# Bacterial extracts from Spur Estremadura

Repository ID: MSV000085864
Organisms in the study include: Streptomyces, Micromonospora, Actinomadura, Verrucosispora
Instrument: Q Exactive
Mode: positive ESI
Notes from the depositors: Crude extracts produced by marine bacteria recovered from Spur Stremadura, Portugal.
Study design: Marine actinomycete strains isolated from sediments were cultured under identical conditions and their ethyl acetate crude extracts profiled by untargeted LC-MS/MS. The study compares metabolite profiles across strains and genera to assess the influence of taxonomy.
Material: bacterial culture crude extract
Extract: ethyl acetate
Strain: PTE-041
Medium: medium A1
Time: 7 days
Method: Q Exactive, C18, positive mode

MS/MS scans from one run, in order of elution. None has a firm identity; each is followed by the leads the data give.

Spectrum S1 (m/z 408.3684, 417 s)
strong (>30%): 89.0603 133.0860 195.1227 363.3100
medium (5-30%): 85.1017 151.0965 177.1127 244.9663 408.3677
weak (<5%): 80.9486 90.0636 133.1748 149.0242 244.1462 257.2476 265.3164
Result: Tentatively 2-[2-[2-(2-tetradecoxyethoxy)ethoxy]ethoxy]ethanol, CCCCCCCCCCCCCCOCCOCCOCCOCCO or a related isomer (C22H46O5, [M+NH4]+). Likely class: Organooxygen compounds. Estimated probability 0.69.
Peak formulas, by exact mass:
  85.1017 = C6H13+
  151.0965 = C6H15O4+
  195.1227 = C8H19O5+
  363.3100 = C20H43O5+
  408.3677 = C22H50NO5+ (precursor)
Ranked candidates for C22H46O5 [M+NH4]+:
  2-[2-[2-(2-tetradecoxyethoxy)ethoxy]ethoxy]ethanol, CCCCCCCCCCCCCCOCCOCCOCCOCCO, p=69%
  not listed, p=31%

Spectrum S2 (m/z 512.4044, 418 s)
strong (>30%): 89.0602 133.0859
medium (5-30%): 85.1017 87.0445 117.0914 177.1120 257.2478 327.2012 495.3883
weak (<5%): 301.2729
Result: Small ions: 117.0914 C6H13O2+, 89.0602 C4H9O2+, 87.0445 C4H7O2+, 85.1017 C6H13+. Often a marker: 89.0602 (polyethylene glycol unit); isomers are possible.

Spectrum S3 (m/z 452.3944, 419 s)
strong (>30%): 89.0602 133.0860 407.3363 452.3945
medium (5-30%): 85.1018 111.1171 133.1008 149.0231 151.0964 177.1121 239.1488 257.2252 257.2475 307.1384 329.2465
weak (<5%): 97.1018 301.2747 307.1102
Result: Tentatively CCCCCCCCCCCCCCOCCOCCOCCOCCOCCO or a related isomer (C24H50O6, [M+NH4]+). Estimated probability 0.68.
Peak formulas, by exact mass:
  85.1018 = C6H13+
  97.1018 = C7H13+
  111.1171 = C8H15+
  133.1008 = C10H13+
  151.0964 = C6H15O4+
  239.1488 = C10H23O6+
  407.3363 = C22H47O6+
  452.3945 = C24H54NO6+ (precursor)
Ranked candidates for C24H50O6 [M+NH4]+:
  CCCCCCCCCCCCCCOCCOCCOCCOCCOCCO, p=68%
  not listed, p=32%

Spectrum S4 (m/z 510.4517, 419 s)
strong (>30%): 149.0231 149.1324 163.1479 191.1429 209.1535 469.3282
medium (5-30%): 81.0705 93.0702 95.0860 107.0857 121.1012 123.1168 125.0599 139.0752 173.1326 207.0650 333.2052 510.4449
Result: Likely formula C31H56O4 ([M+NH4]+, ion C31H60NO4+). Estimated probability 0.77.
Peak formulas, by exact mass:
  81.0705 = C6H9+
  93.0702 = C7H9+
  95.0860 = C7H11+
  107.0857 = C8H11+
  121.1012 = C9H13+
  123.1168 = C9H15+
  125.0599 = C7H9O2+
  139.0752 = C8H11O2+
  149.1324 = C11H17+
  163.1479 = C12H19+
  173.1326 = C13H17+
  191.1429 = C13H19O+
  209.1535 = C13H21O2+

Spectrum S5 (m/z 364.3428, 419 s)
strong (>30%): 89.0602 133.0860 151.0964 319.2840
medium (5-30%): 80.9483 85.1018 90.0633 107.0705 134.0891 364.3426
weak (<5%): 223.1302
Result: Tentatively 2-[2-(2-tetradecoxyethoxy)ethoxy]ethanol, CCCCCCCCCCCCCCOCCOCCOCCO or a related isomer (C20H42O4, [M+NH4]+). Likely class: Organooxygen compounds. Estimated probability 0.51.
Peak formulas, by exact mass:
  85.1018 = C6H13+
  107.0705 = C4H11O3+
  151.0964 = C6H15O4+
  319.2840 = C18H39O4+
  364.3426 = C20H46NO4+ (precursor)
Ranked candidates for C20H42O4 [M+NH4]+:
  2-[2-(2-tetradecoxyethoxy)ethoxy]ethanol, CCCCCCCCCCCCCCOCCOCCOCCO, p=51%
  not listed, p=49%

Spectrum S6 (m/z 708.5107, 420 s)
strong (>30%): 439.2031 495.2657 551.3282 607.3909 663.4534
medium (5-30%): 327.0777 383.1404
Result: Losses from the precursor: C2H7N to 663.4534. Candidate ion formulas, none certain: C46H66N3O3+ 0.23.

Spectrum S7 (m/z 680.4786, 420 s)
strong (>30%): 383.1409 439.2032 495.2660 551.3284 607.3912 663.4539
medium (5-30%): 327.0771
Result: [M+NH4]+ of C42H63O4P, probably Tris(2,4-di-tert-butylphenyl)phosphate, CC(C)(C)c1ccc(OP(=O)(Oc2ccc(C(C)(C)C)cc2C(C)(C)C)Oc2ccc(C(C)(C)C)cc2C(C)(C)C)c(C(C)(C)C)c1. Estimated probability 0.75.
Peak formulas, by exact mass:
  383.1409 = C22H24O4P+
  439.2032 = C26H32O4P+
  495.2660 = C30H40O4P+
  551.3284 = C34H48O4P+
  607.3912 = C38H56O4P+
  663.4539 = C42H64O4P+
Ranked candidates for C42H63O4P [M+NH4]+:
  Tris(2,4-di-tert-butylphenyl)phosphate, CC(C)(C)c1ccc(OP(=O)(Oc2ccc(C(C)(C)C)cc2C(C)(C)C)Oc2ccc(C(C)(C)C)cc2C(C)(C)C)c(C(C)(C)C)c1, p=75%
  not listed, p=25%

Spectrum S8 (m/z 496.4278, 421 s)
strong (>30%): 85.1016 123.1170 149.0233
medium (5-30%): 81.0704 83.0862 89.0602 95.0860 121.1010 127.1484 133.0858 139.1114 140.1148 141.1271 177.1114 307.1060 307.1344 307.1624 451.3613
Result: Small ions: 127.1484 C9H19+, 123.1170 C9H15+, 121.1010 C9H13+, 95.0860 C7H11+, 89.0602 C4H9O2+, 85.1016 C6H13+, 83.0862 C6H11+, 81.0704 C6H9+. Often a marker: 89.0602 (polyethylene glycol unit); isomers are possible.

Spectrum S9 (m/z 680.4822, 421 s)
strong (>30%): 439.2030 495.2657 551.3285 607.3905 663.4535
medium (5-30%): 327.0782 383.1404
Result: [M+NH4]+ of C42H63O4P, probably Tris(2,4-di-tert-butylphenyl)phosphate, CC(C)(C)c1ccc(OP(=O)(Oc2ccc(C(C)(C)C)cc2C(C)(C)C)Oc2ccc(C(C)(C)C)cc2C(C)(C)C)c(C(C)(C)C)c1. Estimated probability 0.76.
Peak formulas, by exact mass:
  327.0782 = C18H16O4P+
  383.1404 = C22H24O4P+
  439.2030 = C26H32O4P+
  495.2657 = C30H40O4P+
  551.3285 = C34H48O4P+
  607.3905 = C38H56O4P+
  663.4535 = C42H64O4P+
Ranked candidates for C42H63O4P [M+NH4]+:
  Tris(2,4-di-tert-butylphenyl)phosphate, CC(C)(C)c1ccc(OP(=O)(Oc2ccc(C(C)(C)C)cc2C(C)(C)C)Oc2ccc(C(C)(C)C)cc2C(C)(C)C)c(C(C)(C)C)c1, p=76%
  not listed, p=24%

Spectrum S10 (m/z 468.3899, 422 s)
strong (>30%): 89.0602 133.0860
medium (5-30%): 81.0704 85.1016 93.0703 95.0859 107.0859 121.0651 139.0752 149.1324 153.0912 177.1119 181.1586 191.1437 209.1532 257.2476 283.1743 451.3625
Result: Likely formula C24H50O7 ([M+NH4]+, ion C24H54NO7+). This scan alone may not settle the call. Estimated probability 0.80.
Peak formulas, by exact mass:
  81.0704 = C6H9+
  85.1016 = C6H13+
  93.0703 = C7H9+
  95.0859 = C7H11+
  107.0859 = C8H11+
  121.0651 = C8H9O+
  139.0752 = C8H11O2+
  149.1324 = C11H17+
  153.0912 = C9H13O2+
  181.1586 = C12H21O+
  191.1437 = C13H19O+
  209.1532 = C13H21O2+
  257.2476 = C16H33O2+
  451.3625 = C24H51O7+
Ranked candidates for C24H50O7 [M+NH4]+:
  Hexaethylene glycol monododecyl ether, CCCCCCCCCCCCOCCOCCOCCOCCOCCOCCO, p=38%
  not listed, p=62%

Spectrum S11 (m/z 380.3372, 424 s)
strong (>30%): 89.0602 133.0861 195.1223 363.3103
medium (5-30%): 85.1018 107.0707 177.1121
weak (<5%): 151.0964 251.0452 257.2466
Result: [M+NH4]+ of C20H42O5; probably 3,6,9,12-Tetraoxatetracosan-1-ol, CCCCCCCCCCCCOCCOCCOCCOCCO or a near isomer. Estimated probability 0.73.
Peak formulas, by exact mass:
  85.1018 = C6H13+
  107.0707 = C4H11O3+
  151.0964 = C6H15O4+
  195.1223 = C8H19O5+
  363.3103 = C20H43O5+
Ranked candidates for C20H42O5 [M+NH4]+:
  3,6,9,12-Tetraoxatetracosan-1-ol, CCCCCCCCCCCCOCCOCCOCCOCCO, p=73%
  2-[2-[2-[2-(3-methylundecoxy)ethoxy]ethoxy]ethoxy]ethanol, CCCCCCCCC(C)CCOCCOCCOCCOCCO, p=6%
  not listed, p=21%

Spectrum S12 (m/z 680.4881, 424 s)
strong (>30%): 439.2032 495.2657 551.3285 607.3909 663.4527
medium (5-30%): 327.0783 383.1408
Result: Ion formula probably C33H71NNaO11+. This ion alone may not settle the call.

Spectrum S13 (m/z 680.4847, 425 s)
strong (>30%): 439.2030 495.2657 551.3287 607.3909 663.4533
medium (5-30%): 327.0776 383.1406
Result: [M+NH4]+ of C42H63O4P, probably Tris(2,4-di-tert-butylphenyl)phosphate, CC(C)(C)c1ccc(OP(=O)(Oc2ccc(C(C)(C)C)cc2C(C)(C)C)Oc2ccc(C(C)(C)C)cc2C(C)(C)C)c(C(C)(C)C)c1. Estimated probability 0.76.
Peak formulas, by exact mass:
  327.0776 = C18H16O4P+
  383.1406 = C22H24O4P+
  439.2030 = C26H32O4P+
  495.2657 = C30H40O4P+
  551.3287 = C34H48O4P+
  607.3909 = C38H56O4P+
  663.4533 = C42H64O4P+
Ranked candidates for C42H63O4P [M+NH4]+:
  Tris(2,4-di-tert-butylphenyl)phosphate, CC(C)(C)c1ccc(OP(=O)(Oc2ccc(C(C)(C)C)cc2C(C)(C)C)Oc2ccc(C(C)(C)C)cc2C(C)(C)C)c(C(C)(C)C)c1, p=76%
  not listed, p=24%

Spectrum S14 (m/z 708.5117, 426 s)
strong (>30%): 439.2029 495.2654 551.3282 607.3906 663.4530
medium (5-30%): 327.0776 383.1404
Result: Losses from the precursor: C2H7N to 663.4530. Candidate ion formulas, none certain: C44H71NO4P+ 0.09.

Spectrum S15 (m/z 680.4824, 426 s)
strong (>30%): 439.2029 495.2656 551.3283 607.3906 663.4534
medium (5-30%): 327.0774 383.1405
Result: [M+NH4]+ of C42H63O4P, probably Tris(2,4-di-tert-butylphenyl)phosphate, CC(C)(C)c1ccc(OP(=O)(Oc2ccc(C(C)(C)C)cc2C(C)(C)C)Oc2ccc(C(C)(C)C)cc2C(C)(C)C)c(C(C)(C)C)c1. Estimated probability 0.76.
Peak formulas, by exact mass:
  327.0774 = C18H16O4P+
  383.1405 = C22H24O4P+
  439.2029 = C26H32O4P+
  495.2656 = C30H40O4P+
  551.3283 = C34H48O4P+
  607.3906 = C38H56O4P+
  663.4534 = C42H64O4P+
Ranked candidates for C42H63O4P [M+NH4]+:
  Tris(2,4-di-tert-butylphenyl)phosphate, CC(C)(C)c1ccc(OP(=O)(Oc2ccc(C(C)(C)C)cc2C(C)(C)C)Oc2ccc(C(C)(C)C)cc2C(C)(C)C)c(C(C)(C)C)c1, p=76%
  not listed, p=24%

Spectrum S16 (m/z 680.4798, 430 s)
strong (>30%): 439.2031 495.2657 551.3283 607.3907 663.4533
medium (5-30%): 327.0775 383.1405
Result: [M+NH4]+ of C42H63O4P, probably Tris(2,4-di-tert-butylphenyl)phosphate, CC(C)(C)c1ccc(OP(=O)(Oc2ccc(C(C)(C)C)cc2C(C)(C)C)Oc2ccc(C(C)(C)C)cc2C(C)(C)C)c(C(C)(C)C)c1. Estimated probability 0.76.
Peak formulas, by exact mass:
  327.0775 = C18H16O4P+
  383.1405 = C22H24O4P+
  439.2031 = C26H32O4P+
  495.2657 = C30H40O4P+
  551.3283 = C34H48O4P+
  607.3907 = C38H56O4P+
  663.4533 = C42H64O4P+
Ranked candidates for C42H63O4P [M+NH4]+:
  Tris(2,4-di-tert-butylphenyl)phosphate, CC(C)(C)c1ccc(OP(=O)(Oc2ccc(C(C)(C)C)cc2C(C)(C)C)Oc2ccc(C(C)(C)C)cc2C(C)(C)C)c(C(C)(C)C)c1, p=76%
  not listed, p=24%

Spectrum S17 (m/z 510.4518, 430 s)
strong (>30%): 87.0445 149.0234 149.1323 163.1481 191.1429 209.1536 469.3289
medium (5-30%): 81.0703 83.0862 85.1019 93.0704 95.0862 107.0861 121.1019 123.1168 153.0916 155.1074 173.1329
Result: Likely formula C31H56O4 ([M+NH4]+, ion C31H60NO4+). Estimated probability 0.77.
Peak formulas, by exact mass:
  81.0703 = C6H9+
  83.0862 = C6H11+
  85.1019 = C6H13+
  87.0445 = C4H7O2+
  93.0704 = C7H9+
  95.0862 = C7H11+
  107.0861 = C8H11+
  121.1019 = C9H13+
  123.1168 = C9H15+
  149.1323 = C11H17+
  153.0916 = C9H13O2+
  155.1074 = C9H15O2+
  163.1481 = C12H19+
  173.1329 = C13H17+
  191.1429 = C13H19O+
  209.1536 = C13H21O2+

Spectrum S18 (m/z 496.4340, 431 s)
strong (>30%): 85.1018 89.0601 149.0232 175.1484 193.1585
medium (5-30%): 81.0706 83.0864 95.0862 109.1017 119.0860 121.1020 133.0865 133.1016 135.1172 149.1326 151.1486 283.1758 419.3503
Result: Ion formula probably C30H58NO4+. Estimated probability 0.66.
Peak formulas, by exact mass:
  81.0706 = C6H9+
  83.0864 = C6H11+
  85.1018 = C6H13+
  95.0862 = C7H11+
  109.1017 = C8H13+
  119.0860 = C9H11+
  121.1020 = C9H13+
  133.1016 = C10H13+
  135.1172 = C10H15+
  149.1326 = C11H17+
  151.1486 = C11H19+
  175.1484 = C13H19+
  193.1585 = C13H21O+

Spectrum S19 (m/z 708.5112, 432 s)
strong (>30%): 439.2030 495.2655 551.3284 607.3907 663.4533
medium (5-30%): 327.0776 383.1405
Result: Losses from the precursor: C2H7N to 663.4533. Candidate ion formulas, none certain: C44H71NO4P+ 0.08.

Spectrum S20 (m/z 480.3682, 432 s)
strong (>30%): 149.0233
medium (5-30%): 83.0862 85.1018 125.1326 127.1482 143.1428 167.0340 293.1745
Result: Likely formula C28H46O5 ([M+NH4]+, ion C28H50NO5+). Estimated probability 0.87.
Peak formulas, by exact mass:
  83.0862 = C6H11+
  85.1018 = C6H13+
  125.1326 = C9H17+
  127.1482 = C9H19+
  143.1428 = C9H19O+
  149.0233 = C8H5O3+
  167.0340 = C8H7O4+
  293.1745 = C17H25O4+

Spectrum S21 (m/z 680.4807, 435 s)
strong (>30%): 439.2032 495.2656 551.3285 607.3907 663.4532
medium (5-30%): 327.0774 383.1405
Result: [M+NH4]+ of C42H63O4P, probably Tris(2,4-di-tert-butylphenyl)phosphate, CC(C)(C)c1ccc(OP(=O)(Oc2ccc(C(C)(C)C)cc2C(C)(C)C)Oc2ccc(C(C)(C)C)cc2C(C)(C)C)c(C(C)(C)C)c1. Likely class: Organic phosphoric acids and derivatives. Estimated probability 0.75.
Peak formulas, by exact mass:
  327.0774 = C18H16O4P+
  383.1405 = C22H24O4P+
  439.2032 = C26H32O4P+
  495.2656 = C30H40O4P+
  551.3285 = C34H48O4P+
  607.3907 = C38H56O4P+
  663.4532 = C42H64O4P+
Ranked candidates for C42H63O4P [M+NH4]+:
  Tris(2,4-di-tert-butylphenyl)phosphate, CC(C)(C)c1ccc(OP(=O)(Oc2ccc(C(C)(C)C)cc2C(C)(C)C)Oc2ccc(C(C)(C)C)cc2C(C)(C)C)c(C(C)(C)C)c1, p=75%
  not listed, p=25%

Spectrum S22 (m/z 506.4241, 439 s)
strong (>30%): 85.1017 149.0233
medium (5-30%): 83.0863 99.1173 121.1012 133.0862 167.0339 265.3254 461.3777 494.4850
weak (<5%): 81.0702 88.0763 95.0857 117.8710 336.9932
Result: Small ions: 133.0862 C6H13O3+, 121.1012 C9H13+, 99.1173 C7H15+, 85.1017 C6H13+, 83.0863 C6H11+. Candidate ion formulas, none certain: C28H60NO4S+ 0.25.

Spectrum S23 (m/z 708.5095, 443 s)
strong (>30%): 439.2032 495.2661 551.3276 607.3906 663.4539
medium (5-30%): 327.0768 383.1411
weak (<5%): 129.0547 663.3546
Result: Losses from the precursor: C2H7N to 663.4539. Candidate ion formulas, none certain: C37H76NO7P2+ 0.59. Top candidate: [M+H]+ of C37H75NO7P2. Assuming C37H76NO7P2+: main product ions: 663.4539 C35H69O7P2+, 607.3906 C31H61O7P2+, 551.3276 C27H53O7P2+, 495.2661 C23H45O7P2+, 439.2032 C19H37O7P2+, 327.0768 C11H21O7P2+, 129.0547 C6H9O3+.

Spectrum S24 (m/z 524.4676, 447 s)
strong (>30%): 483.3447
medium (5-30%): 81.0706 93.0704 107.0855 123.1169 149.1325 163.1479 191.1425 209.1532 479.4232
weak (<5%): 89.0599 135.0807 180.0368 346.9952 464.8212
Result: Small ions: 163.1479 C12H19+, 149.1325 C11H17+, 123.1169 C9H15+, 107.0855 C8H11+, 93.0704 C7H9+, 81.0706 C6H9+.

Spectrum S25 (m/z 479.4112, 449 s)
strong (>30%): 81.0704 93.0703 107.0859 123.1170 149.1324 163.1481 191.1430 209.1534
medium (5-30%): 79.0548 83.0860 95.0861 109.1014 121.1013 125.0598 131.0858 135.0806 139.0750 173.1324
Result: Ion formula probably C30H55O4+. This ion alone may not settle the call. Estimated probability 0.65.
Peak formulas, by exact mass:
  79.0548 = C6H7+
  81.0704 = C6H9+
  83.0860 = C6H11+
  93.0703 = C7H9+
  95.0861 = C7H11+
  107.0859 = C8H11+
  109.1014 = C8H13+
  121.1013 = C9H13+
  123.1170 = C9H15+
  125.0598 = C7H9O2+
  131.0858 = C10H11+
  135.0806 = C9H11O+
  139.0750 = C8H11O2+
  149.1324 = C11H17+
  163.1481 = C12H19+
  173.1324 = C13H17+
  191.1430 = C13H19O+
  209.1534 = C13H21O2+
